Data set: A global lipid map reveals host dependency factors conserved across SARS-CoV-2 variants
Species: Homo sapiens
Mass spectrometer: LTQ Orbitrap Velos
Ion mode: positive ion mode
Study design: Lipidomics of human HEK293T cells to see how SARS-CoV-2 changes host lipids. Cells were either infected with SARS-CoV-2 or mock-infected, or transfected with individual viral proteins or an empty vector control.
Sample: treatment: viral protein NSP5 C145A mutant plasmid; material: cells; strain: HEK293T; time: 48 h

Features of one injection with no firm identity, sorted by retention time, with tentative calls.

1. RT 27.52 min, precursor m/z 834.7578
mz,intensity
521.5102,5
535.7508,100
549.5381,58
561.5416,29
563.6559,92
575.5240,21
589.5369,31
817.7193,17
Best ion formula, uncertain: C52H100NO6+.

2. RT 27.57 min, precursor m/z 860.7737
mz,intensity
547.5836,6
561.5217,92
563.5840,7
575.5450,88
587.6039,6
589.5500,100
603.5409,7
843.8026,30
Ion formula C54H102NO6+; adduct and structure open. This scan alone may not settle the call.

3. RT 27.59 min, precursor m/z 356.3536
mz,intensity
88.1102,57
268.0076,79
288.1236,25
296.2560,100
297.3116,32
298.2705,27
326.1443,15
Ion formula C22H46NO2+; adduct and structure open. Much of the strong signal is not assigned to this ion.

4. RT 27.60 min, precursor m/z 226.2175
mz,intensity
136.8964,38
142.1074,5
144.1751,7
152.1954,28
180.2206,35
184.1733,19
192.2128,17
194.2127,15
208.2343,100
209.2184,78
Best ion formula, uncertain: C14H28NO+. This scan alone may not settle the call. Much of the strong signal is not assigned to this ion.

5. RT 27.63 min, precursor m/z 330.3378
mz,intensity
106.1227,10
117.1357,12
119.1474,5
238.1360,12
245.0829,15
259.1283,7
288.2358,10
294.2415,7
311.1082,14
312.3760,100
Best ion formula, uncertain: C20H44NO2+. Much of the strong signal is not assigned to this ion.

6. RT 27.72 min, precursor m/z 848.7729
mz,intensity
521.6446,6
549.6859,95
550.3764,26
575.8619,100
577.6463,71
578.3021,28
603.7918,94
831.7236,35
Best ion formula, uncertain: C53H102NO6+. This scan alone may not settle the call. Much of the strong signal is not assigned to this ion.

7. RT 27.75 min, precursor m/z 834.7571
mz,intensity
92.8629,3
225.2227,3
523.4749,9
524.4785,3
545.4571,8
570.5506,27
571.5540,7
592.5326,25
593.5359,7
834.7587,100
Best ion formula, uncertain: C52H100NO6+. This scan alone may not settle the call.

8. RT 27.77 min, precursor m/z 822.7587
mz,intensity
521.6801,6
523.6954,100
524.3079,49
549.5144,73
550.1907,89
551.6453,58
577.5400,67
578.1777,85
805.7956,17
Best ion formula, uncertain: C51H100NO6+. This scan alone may not settle the call.

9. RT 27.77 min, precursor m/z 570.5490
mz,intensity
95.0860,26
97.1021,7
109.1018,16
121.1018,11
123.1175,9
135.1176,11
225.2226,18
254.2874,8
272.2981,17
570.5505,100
Fragments with one fitting formula: 135.1176 C10H15+, 123.1175 C9H15+, 121.1018 C9H13+, 109.1018 C8H13+, 97.1021 C7H13+, 95.0860 C7H11+. Formula: undetermined. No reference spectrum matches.

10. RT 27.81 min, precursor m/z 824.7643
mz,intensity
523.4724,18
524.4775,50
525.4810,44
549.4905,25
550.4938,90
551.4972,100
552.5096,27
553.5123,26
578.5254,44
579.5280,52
Best ion formula, uncertain: C51H100NO6+. What was isolated is the M+2 isotope of that ion.

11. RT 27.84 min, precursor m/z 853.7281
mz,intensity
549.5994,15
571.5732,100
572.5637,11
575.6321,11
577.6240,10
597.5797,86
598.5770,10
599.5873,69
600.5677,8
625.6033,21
Ion formula C53H98NaO6+; adduct and structure open. This scan alone may not settle the call.

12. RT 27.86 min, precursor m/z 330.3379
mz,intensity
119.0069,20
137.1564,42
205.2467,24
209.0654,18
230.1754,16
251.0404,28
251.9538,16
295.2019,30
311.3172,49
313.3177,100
C20H44NO2+; most likely C20H40O2 as [M+NH4]+. No structure assigned. Much of the strong signal is not assigned to this ion.

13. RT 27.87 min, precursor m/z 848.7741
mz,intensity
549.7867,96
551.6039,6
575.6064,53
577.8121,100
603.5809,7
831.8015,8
Best ion formula, uncertain: C53H102NO6+. Much of the strong signal is not assigned to this ion.

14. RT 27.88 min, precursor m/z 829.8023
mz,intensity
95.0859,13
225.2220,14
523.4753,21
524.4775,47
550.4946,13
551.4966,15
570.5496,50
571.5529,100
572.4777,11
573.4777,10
Fragments with one fitting formula: 95.0859 C7H11+. Formula: undetermined. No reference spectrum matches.

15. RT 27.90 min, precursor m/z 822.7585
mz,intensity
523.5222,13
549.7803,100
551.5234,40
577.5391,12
Best ion formula, uncertain: C51H100NO6+. This scan alone may not settle the call. Much of the strong signal is not assigned to this ion.
